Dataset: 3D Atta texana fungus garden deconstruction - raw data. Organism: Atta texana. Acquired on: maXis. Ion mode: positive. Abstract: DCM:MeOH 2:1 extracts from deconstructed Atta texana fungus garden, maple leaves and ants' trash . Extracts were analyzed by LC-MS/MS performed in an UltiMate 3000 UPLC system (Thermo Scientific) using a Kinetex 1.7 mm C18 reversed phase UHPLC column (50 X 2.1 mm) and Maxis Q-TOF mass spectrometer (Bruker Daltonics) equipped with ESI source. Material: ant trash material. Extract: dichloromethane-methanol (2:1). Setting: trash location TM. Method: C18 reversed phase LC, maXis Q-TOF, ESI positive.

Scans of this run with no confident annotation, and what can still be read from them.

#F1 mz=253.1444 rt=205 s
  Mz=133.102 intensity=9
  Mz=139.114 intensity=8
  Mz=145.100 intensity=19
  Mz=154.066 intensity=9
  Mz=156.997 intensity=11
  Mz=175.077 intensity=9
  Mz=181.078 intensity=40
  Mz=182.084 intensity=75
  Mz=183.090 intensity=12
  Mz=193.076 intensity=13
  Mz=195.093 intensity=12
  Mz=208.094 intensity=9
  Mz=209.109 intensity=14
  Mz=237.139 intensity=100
Low-mass fragments fit 145.100 C11H13+. Formula: undetermined. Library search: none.

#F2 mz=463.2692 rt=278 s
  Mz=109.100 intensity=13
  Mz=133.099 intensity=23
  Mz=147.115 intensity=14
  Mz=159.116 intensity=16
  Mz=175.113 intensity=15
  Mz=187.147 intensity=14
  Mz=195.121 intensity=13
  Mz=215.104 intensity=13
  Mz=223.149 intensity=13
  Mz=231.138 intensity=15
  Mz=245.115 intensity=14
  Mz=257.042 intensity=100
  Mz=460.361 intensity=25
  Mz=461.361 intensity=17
Ion formula probably C26H39O7+. Some main peaks are unassigned, so the spectrum may be mixed.

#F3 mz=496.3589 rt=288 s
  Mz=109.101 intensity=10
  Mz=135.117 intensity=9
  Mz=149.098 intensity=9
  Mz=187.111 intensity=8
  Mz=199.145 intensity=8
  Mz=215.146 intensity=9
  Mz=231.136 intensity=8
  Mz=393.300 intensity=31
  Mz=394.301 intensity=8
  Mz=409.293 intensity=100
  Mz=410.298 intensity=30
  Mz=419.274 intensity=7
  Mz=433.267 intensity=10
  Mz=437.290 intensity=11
Low-mass fragments fit 135.117 C10H15+, 109.101 C8H13+. Formula: undetermined. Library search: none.

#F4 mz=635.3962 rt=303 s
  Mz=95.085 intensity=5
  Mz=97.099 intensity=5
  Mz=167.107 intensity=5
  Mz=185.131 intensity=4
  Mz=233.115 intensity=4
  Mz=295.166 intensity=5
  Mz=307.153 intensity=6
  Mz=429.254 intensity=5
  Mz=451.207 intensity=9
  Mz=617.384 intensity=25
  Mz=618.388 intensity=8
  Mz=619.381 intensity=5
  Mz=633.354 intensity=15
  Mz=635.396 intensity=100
Low-mass fragments fit 95.085 C7H11+. Formula: undetermined. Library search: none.

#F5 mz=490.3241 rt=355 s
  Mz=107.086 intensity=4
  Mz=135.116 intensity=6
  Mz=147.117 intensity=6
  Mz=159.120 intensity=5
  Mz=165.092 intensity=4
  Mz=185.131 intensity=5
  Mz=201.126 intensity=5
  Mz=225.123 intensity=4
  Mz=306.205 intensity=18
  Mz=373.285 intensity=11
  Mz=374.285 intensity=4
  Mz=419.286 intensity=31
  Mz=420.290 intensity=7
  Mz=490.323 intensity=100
Ion formula probably C25H45N3NaO5+. This ion alone may not settle the call. Confidence 0.76.
Assigned peaks: 107.086: C8H11+; 135.116: C10H15+; 147.117: C11H15+; 165.092: C10H13O2+; 185.131: C14H17+; 201.126: C14H17O+; 225.123: C11H17N2O3+; 373.285: C23H37N2O2+ (C2H8NNaO3 lost); 419.286: C22H40N2NaO4+ (C3H5NO lost); 490.323: C25H45N3NaO5+ (precursor)

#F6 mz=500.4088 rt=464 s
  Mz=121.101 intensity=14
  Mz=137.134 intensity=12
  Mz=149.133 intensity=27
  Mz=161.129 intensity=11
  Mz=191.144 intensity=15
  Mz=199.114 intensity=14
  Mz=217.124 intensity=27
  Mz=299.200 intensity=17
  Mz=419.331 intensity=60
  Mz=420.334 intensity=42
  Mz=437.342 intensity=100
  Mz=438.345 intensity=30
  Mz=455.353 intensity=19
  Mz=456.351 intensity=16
Ion formula probably C32H54NO3+. Confidence 0.90.
Assigned peaks: 121.101: C9H13+; 149.133: C11H17+; 299.200: C20H27O2+; 419.331: C30H43O+ (C2H11NO2 lost); 437.342: C30H45O2+ (C2H9NO lost); 455.353: C30H47O3+ (C2H7N lost)

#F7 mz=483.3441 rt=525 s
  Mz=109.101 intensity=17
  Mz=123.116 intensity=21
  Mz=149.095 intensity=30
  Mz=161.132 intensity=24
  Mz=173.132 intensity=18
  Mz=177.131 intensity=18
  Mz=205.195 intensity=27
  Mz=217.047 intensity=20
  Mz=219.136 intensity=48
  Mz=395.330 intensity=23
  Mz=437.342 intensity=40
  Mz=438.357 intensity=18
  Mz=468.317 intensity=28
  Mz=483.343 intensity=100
Tentatively Cc1c(C)c2c(c(C(=O)O)c1O)CCC(C)(CCCC(C)CCCC(C)CCCC(C)C)O2 or a related isomer (C29H48O4, [M+Na]+). Class: Prenol lipids. This ion alone may not settle the call. Confidence 0.51.
Assigned peaks: 109.101: C8H13+; 123.116: C9H15+; 149.095: C10H13O+; 161.132: C12H17+; 173.132: C13H17+; 205.195: C15H25+; 217.047: C10H10NaO4+; 219.136: C12H20NaO2+; 483.343: C29H48NaO4+ (precursor)
